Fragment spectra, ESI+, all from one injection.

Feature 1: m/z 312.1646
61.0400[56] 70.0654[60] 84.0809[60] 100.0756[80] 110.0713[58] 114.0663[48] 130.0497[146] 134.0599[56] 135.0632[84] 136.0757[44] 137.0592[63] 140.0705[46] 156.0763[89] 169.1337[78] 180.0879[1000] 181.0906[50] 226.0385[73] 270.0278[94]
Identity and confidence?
Ion formula probably C12H26NO8+. The call may need more than this one scan. Retention time: 0.8 min.

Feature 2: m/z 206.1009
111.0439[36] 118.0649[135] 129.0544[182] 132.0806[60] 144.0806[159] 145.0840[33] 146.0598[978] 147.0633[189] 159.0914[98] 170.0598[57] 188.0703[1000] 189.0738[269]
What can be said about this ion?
Likely Tryptophan, NC(Cc1c[nH]c2ccccc12)C(=O)O (C11H12N2O2, [M+H]+). The selected precursor is its M+1 isotope peak. Retention time: 0.8 min.

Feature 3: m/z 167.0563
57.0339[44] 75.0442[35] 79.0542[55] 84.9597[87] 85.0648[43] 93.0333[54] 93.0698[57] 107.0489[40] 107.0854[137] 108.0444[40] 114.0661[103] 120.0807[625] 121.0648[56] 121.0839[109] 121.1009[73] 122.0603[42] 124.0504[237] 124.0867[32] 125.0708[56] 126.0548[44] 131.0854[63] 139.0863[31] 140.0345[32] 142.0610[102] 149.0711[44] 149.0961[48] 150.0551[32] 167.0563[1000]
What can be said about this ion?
Likely formula C6H6N4O2 ([M+H]+, ion C6H7N4O2+). Retention time: 0.8 min.

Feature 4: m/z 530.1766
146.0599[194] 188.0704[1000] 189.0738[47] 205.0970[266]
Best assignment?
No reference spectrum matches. Formula candidates: C25H28N3O10+ 0.11. Retention time: 0.8 min.

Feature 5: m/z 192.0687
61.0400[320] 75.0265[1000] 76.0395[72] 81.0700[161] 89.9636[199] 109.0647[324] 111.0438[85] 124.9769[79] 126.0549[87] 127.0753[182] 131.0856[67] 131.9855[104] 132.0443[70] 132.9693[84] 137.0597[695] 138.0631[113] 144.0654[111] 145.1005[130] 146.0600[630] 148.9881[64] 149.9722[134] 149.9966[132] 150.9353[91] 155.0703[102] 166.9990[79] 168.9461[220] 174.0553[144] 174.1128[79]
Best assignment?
Ion formula probably C7H14NO3S+. The call may need more than this one scan. Retention time: 0.8 min.

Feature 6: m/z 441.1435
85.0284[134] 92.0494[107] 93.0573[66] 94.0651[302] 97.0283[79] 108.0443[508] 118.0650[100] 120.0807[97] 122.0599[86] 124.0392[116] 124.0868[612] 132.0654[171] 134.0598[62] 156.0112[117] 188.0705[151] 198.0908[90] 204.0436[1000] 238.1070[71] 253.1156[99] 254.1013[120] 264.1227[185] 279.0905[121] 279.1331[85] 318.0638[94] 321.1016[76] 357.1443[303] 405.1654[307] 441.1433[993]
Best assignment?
Tentatively Cc1cc(C)nc(NS(=O)(=O)c2ccc(NC3OC(CO)C(O)C(O)C3O)cc2)n1 (C18H24N4O7S, [M+H]+). Class: Benzene and substituted derivatives. Retention time: 0.8 min.
Peak assignments: m/z 85.0284 C4H5O2+; m/z 92.0494 C6H6N+; m/z 94.0651 C6H8N+; m/z 97.0283 C5H5O2+; m/z 108.0443 C6H6NO+; m/z 118.0650 C8H8N+; m/z 120.0807 C8H10N+; m/z 122.0599 C7H8NO+; m/z 124.0392 C6H6NO2+; m/z 124.0868 C6H10N3+; m/z 132.0654 C5H10NO3+; m/z 134.0598 C8H8NO+; m/z 156.0112 C6H6NO2S+; m/z 188.0705 C11H10NO2+; m/z 238.1070 C12H16NO4+; m/z 254.1013 C12H16NO5+; m/z 264.1227 C14H18NO4+; m/z 279.0905 C12H15N4O2S+; m/z 279.1331 C14H19N2O4+; m/z 318.0638 C12H16NO7S+; m/z 321.1016 C14H17N4O3S+; m/z 441.1433 C18H25N4O7S+ precursor
Candidates for C18H24N4O7S [M+H]+, with the chance of each: Cc1cc(C)nc(NS(=O)(=O)c2ccc(NC3OC(CO)C(O)C(O)C3O)cc2)n1 (70%); not listed (30%)

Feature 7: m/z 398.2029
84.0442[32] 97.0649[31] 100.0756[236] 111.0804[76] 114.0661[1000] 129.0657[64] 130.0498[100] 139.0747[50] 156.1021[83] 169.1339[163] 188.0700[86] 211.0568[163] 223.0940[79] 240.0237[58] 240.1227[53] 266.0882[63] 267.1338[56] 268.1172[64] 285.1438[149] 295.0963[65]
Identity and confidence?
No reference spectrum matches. Formula candidates: C17H28N5O6+ 0.10. Small ions: 169.1339 C9H17N2O+, 156.1021 C8H14NO2+, 130.0498 C5H8NO3+, 129.0657 C5H9N2O2+, 114.0661 C4H8N3O+, 111.0804 C7H11O+, 100.0756 C5H10NO+. Retention time: 0.8 min.

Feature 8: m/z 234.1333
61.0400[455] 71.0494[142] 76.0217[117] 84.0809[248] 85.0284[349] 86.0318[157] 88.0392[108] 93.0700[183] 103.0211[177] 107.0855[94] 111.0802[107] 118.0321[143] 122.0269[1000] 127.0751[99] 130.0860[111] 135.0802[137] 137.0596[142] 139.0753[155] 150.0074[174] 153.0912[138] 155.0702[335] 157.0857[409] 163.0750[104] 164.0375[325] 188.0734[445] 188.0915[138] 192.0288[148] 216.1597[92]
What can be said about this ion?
Ion formula C10H20NO5+; adduct and structure open. A better scan would help confirm this. Retention time: 0.9 min.

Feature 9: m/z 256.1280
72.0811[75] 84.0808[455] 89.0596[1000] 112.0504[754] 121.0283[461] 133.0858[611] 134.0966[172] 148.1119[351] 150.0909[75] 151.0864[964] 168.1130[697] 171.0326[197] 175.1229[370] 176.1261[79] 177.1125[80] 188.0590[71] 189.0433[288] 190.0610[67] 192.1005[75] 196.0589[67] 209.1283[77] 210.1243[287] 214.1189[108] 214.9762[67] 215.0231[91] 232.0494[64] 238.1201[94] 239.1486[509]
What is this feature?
Likely formula C11H17N3O4 ([M+H]+, ion C11H18N3O4+). Retention time: 0.8 min.
Peak assignments: m/z 72.0811 C4H10N+; m/z 84.0808 C5H10N+; m/z 89.0596 C4H9O2+; m/z 112.0504 C4H6N3O+; m/z 121.0283 C7H5O2+; m/z 133.0858 C6H13O3+; m/z 134.0966 C9H12N+; m/z 148.1119 C10H14N+; m/z 150.0909 C9H12NO+; m/z 151.0864 C8H11N2O+; m/z 168.1130 C8H14N3O+; m/z 190.0610 C9H8N3O2+; m/z 210.1243 C10H16N3O2+; m/z 214.1189 C9H16N3O3+
Candidates for C11H17N3O4 [M+H]+, with the chance of each: CC(=O)NC(CCCCNC(=O)CC#N)C(=O)O (in silico) (21%); not listed (79%)

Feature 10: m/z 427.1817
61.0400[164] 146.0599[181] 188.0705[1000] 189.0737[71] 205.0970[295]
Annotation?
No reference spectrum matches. Formula candidates: C18H27N4O8+ 0.36. Retention time: 0.9 min.

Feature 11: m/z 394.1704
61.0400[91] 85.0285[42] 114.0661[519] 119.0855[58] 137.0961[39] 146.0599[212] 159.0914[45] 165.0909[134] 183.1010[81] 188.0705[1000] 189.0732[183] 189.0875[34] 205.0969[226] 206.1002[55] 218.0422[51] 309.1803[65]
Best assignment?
Ion formula probably C16H28NO10+. Another ion of the same compound would help confirm this. Retention time: 0.8 min.
Peak assignments: m/z 85.0285 C4H5O2+; m/z 119.0855 C9H11+; m/z 146.0599 C9H8NO+; m/z 165.0909 C10H13O2+; m/z 183.1010 C10H15O3+; m/z 188.0705 C11H10NO2+

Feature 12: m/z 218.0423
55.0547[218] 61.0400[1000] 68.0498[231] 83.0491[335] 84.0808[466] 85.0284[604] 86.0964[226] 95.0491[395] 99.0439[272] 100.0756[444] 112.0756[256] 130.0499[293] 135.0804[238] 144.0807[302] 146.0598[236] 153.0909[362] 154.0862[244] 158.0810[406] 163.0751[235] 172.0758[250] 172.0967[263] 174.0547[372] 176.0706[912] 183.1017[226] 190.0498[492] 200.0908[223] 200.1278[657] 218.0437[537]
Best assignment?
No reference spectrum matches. No confident formula. Small ions: 130.0499 C5H8NO3+, 99.0439 C5H7O2+, 95.0491 C6H7O+, 85.0284 C4H5O2+, 83.0491 C5H7O+, 68.0498 C4H6N+, 55.0547 C4H7+. Retention time: 0.8 min.

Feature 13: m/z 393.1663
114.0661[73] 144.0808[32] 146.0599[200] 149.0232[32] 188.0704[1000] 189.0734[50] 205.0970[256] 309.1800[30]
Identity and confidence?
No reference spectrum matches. Formula candidates: C20H21N6O3+ 0.25. Small ions: 114.0661 C4H8N3O+. Retention time: 0.8 min.

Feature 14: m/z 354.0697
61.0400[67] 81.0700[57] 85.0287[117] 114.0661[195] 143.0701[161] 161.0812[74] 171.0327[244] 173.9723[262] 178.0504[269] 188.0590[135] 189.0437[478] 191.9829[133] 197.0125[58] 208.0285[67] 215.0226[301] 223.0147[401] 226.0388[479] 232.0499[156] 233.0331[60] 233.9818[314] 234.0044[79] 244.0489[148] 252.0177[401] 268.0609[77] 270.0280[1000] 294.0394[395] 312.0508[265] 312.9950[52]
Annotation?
Reads as metal adduct ion. Retention time: 0.8 min.

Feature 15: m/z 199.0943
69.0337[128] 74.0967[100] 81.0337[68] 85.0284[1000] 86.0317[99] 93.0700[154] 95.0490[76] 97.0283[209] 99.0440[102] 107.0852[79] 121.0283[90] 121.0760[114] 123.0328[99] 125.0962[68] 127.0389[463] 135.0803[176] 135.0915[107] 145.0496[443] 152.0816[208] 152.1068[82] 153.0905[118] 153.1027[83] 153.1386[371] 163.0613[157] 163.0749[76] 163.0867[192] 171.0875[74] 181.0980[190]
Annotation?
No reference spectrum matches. No confident formula. Small ions: 171.0875 C6H11N4O2+, 153.1027 C8H13N2O+, 152.0816 C7H10N3O+, 135.0915 C8H11N2+, 127.0389 C6H7O3+, 121.0760 C7H9N2+, 107.0852 C8H11+. Retention time: 0.8 min.

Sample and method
Source: Homo sapiens
Instrument: Q Exactive
Sample: clinical group: type 1 diabetes, overweight; material: urine; method: C18 RP-UHPLC, positive mode, Q Exactive
Dataset: IIN - Seed Urine Data
MassIVE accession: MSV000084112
